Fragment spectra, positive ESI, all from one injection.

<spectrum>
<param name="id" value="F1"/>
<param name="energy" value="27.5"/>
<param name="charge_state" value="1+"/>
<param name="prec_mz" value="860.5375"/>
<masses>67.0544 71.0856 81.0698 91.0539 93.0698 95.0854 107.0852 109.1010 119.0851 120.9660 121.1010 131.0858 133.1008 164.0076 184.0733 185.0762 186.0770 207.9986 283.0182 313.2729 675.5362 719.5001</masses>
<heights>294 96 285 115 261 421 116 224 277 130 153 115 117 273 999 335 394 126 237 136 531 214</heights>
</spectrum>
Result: Fragments with one fitting formula: 133.1008 C10H13+, 131.0858 C10H11+, 121.1010 C9H13+, 119.0851 C9H11+, 109.1010 C8H13+, 107.0852 C8H11+, 95.0854 C7H11+, 93.0698 C7H9+, 91.0539 C7H7+, 81.0698 C6H9+, 71.0856 C5H11+, 67.0544 C5H7+. RT 14.7 min.

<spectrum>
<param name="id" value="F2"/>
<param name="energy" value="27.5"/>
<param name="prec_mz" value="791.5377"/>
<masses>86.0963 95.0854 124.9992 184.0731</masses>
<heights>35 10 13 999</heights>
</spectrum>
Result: Ion formula probably C45H77NO8P+. RT 14.8 min.

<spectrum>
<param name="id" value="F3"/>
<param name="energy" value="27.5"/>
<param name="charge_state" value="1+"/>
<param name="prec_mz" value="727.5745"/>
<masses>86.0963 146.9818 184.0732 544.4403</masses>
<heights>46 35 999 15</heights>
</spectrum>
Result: C41H80N2O6P+; most likely C41H79N2O6P as [M+H]+. No structure assigned. Estimated probability 0.80. RT 14.8 min.
Peak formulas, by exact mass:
86.0963: C5H12N+

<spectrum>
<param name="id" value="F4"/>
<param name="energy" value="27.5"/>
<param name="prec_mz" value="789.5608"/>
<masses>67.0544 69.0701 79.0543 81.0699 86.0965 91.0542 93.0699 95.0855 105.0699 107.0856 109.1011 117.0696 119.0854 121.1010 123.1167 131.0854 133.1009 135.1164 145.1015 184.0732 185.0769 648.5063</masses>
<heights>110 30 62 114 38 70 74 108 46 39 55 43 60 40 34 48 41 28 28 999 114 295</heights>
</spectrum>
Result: Fragments with one fitting formula: 119.0854 C9H11+, 109.1011 C8H13+, 95.0855 C7H11+, 93.0699 C7H9+, 91.0542 C7H7+, 81.0699 C6H9+, 79.0543 C6H7+, 67.0544 C5H7+. The spectrum may be mixed. RT 14.9 min.

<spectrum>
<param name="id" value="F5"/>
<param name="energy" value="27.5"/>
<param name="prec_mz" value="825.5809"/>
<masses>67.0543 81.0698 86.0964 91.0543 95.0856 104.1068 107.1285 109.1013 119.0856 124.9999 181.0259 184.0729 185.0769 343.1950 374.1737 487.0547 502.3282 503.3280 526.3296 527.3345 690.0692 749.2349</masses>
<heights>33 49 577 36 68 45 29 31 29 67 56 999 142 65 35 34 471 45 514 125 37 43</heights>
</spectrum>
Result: Fragments with one fitting formula: 95.0856 C7H11+, 86.0964 C5H12N+. RT 14.9 min.

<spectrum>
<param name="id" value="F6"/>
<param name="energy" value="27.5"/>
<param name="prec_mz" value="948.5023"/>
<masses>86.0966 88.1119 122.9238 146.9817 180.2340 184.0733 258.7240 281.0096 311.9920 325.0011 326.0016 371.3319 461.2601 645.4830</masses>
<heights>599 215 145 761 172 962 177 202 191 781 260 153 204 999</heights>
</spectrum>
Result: Fragments with one fitting formula: 88.1119 C5H14N+, 86.0966 C5H12N+. RT 14.9 min.

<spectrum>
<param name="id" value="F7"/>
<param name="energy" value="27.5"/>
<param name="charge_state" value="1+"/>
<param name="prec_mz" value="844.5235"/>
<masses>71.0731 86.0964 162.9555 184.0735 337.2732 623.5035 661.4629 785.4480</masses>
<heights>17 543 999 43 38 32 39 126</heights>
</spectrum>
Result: Neutral losses: C3H9N to 785.4480. Fragments with one fitting formula: 86.0964 C5H12N+. RT 14.9 min.

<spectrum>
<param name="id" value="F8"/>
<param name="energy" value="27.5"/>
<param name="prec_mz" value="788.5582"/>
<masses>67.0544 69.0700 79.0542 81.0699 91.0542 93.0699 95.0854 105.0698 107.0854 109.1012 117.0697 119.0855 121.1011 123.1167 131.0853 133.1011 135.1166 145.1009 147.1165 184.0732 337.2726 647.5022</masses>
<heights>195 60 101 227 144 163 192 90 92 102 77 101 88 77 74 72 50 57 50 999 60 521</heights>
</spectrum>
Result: Ion formula probably C46H79NO7P+. Estimated probability 0.60. The spectrum may be mixed. RT 14.9 min.
Peak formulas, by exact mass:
67.0544: C5H7+
69.0700: C5H9+
79.0542: C6H7+
81.0699: C6H9+
91.0542: C7H7+
93.0699: C7H9+
95.0854: C7H11+
105.0698: C8H9+
107.0854: C8H11+
109.1012: C8H13+
117.0697: C9H9+
119.0855: C9H11+
121.1011: C9H13+
123.1167: C9H15+
131.0853: C10H11+
133.1011: C10H13+
135.1166: C10H15+
145.1009: C11H13+
147.1165: C11H15+
337.2726: C21H37O3+

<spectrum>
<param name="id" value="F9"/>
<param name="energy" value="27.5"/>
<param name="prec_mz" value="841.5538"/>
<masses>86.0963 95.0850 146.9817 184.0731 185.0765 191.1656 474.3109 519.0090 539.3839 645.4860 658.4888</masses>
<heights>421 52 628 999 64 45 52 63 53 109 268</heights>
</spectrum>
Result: Ion formula probably C47H80NNaO8P+. What was isolated is the M+1 isotope of that ion. Estimated probability 0.69. RT 14.9 min.

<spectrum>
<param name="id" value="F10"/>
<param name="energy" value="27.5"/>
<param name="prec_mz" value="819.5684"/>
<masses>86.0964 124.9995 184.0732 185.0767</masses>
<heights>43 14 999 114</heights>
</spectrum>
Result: Ion formula probably C47H81NO8P+. RT 14.9 min.

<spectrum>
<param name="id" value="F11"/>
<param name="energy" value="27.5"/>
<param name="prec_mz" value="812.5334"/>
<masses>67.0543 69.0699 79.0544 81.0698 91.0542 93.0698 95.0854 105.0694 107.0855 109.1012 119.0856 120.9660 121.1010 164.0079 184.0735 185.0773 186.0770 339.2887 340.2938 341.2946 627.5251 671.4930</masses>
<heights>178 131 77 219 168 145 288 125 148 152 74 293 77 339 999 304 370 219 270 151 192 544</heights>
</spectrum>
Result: Ion formula probably C44H77NO10P+. Likely class: Glycerophospholipids. What was isolated is the M+2 isotope of that ion. Estimated probability 0.85. RT 14.9 min.

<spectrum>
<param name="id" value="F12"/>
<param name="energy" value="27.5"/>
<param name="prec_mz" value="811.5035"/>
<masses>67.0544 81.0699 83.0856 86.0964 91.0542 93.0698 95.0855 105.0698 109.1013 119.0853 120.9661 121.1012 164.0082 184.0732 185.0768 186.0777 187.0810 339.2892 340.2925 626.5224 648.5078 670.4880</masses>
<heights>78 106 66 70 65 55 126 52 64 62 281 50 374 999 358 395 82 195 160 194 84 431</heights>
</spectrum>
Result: Fragments with one fitting formula: 121.1012 C9H13+, 119.0853 C9H11+, 109.1013 C8H13+, 105.0698 C8H9+, 95.0855 C7H11+, 93.0698 C7H9+, 91.0542 C7H7+, 86.0964 C5H12N+, 83.0856 C6H11+, 81.0699 C6H9+, 67.0544 C5H7+. The spectrum may be mixed. RT 15.0 min.

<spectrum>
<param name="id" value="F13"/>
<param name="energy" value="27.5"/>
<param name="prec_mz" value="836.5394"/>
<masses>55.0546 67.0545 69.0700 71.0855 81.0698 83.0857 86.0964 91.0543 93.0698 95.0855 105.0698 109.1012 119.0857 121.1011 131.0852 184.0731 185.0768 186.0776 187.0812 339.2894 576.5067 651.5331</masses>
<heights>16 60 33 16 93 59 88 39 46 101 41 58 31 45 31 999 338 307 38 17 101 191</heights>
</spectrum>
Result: Fragments with one fitting formula: 109.1012 C8H13+, 95.0855 C7H11+, 86.0964 C5H12N+, 83.0857 C6H11+, 81.0698 C6H9+, 67.0545 C5H7+. The spectrum may be mixed. RT 15.0 min.

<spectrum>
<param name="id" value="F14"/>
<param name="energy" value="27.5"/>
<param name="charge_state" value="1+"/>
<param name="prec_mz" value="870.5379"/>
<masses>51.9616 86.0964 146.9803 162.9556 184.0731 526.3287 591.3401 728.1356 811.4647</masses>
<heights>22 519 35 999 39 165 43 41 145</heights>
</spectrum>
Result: Tentatively the lipid PC 40:7 (C48H82NO8P, [M+K]+). This ion alone may not settle the call. Estimated probability 0.65. RT 15.0 min.
Peak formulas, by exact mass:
86.0964: C5H12N+
162.9556: C2H5KO4P+
591.3401: C28H57KO8P+
811.4647: C45H73KO8P+ (C3H9N lost)

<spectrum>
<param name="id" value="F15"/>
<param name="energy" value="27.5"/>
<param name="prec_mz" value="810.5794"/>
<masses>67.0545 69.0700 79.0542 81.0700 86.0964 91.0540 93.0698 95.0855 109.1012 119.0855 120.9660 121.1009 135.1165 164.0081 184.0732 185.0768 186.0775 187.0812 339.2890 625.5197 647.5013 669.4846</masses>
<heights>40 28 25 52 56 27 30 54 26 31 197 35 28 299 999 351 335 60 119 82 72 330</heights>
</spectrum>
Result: Fragments with one fitting formula: 95.0855 C7H11+, 86.0964 C5H12N+, 81.0700 C6H9+. The spectrum may be mixed. RT 15.0 min.

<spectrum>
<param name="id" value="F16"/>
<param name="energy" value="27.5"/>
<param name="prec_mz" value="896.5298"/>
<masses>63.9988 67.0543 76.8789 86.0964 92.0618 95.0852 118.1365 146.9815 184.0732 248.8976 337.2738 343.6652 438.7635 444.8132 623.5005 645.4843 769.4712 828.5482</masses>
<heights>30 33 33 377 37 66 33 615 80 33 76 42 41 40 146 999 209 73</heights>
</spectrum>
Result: Fragments with one fitting formula: 95.0852 C7H11+, 86.0964 C5H12N+. RT 15.0 min.

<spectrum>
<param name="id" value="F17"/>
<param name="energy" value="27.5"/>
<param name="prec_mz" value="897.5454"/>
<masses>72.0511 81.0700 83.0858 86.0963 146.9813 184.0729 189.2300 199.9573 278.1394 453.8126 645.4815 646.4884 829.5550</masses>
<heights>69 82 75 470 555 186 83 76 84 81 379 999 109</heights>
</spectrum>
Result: Fragments with one fitting formula: 86.0963 C5H12N+, 83.0858 C6H11+, 81.0700 C6H9+. RT 15.0 min.

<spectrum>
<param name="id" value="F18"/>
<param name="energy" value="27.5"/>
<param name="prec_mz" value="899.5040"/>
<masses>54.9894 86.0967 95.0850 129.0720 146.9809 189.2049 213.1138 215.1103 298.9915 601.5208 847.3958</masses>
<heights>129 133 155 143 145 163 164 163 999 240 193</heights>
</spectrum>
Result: Fragments with one fitting formula: 95.0850 C7H11+, 86.0967 C5H12N+. RT 15.0 min.

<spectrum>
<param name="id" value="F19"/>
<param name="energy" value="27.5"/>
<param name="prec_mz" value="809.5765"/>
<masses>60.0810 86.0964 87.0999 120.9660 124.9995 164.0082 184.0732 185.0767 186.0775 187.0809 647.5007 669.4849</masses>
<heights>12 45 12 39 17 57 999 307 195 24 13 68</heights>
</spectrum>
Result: Ion formula probably C45H82N2O8P+. This ion alone may not settle the call. Estimated probability 0.72. RT 15.0 min.
Peak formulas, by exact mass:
86.0964: C5H12N+
669.4849: C38H70O7P+

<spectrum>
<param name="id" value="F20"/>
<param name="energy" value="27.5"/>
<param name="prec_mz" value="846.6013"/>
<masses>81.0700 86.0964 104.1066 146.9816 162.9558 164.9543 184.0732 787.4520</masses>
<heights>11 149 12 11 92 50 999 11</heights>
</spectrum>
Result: C49H85NO8P+; most likely C49H84NO8P as [M+H]+. No structure assigned. Estimated probability 0.79. The spectrum may be mixed. RT 15.1 min.
Peak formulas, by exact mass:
86.0964: C5H12N+

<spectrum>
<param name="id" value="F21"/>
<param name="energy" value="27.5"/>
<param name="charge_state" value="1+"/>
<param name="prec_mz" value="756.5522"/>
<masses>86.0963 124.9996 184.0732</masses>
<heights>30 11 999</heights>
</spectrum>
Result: C42H79NO8P+; most likely C42H78NO8P as [M+H]+. No structure assigned. Likely class: Glycerophospholipids. Estimated probability 0.93. RT 15.1 min.

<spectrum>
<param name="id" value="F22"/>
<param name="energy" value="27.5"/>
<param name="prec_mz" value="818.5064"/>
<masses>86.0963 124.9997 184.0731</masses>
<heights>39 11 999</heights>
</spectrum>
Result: Tentatively the lipid PC 36:5 (C44H78NO8P, [M+K]+). This ion alone may not settle the call. Estimated probability 0.61. The spectrum may be mixed. RT 15.1 min.

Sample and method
Mass spectrometer: Thermo Q Exactive Orbitrap
Method: positive mode
Run type: pooled QC
Run details: chromatography: Reversed phase; Imtakt Cadenza CD-C18 (150 x 2.1mm, 3um); treatment: High Fat Diet; sample source: Heart; material: Heart
Title: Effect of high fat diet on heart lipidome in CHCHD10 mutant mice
